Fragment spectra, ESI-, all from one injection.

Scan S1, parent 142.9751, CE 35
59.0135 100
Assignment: Best ion formula, uncertain: C2H4ClO5-. This ion alone may not settle the call. The spectrum may be mixed. Observed at 769 s.

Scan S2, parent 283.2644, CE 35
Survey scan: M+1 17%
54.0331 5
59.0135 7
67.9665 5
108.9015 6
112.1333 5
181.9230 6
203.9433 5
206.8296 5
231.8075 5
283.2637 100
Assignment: Ion formula C18H35O2-; adduct and structure open. Observed at 770 s.

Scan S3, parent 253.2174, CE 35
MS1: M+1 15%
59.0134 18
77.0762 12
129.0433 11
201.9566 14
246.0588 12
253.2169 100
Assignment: Best ion formula, uncertain: C16H29O2-. Observed at 770 s.

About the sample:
Organism: Vibrio cholerae
MS platform: Thermo Fusion Orbitrap
Study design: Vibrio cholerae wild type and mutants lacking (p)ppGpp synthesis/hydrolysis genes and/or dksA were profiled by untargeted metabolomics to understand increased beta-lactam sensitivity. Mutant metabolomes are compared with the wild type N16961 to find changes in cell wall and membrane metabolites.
Strain: N16961 background
Material: bacterial cells
Method: hilic neg
Sample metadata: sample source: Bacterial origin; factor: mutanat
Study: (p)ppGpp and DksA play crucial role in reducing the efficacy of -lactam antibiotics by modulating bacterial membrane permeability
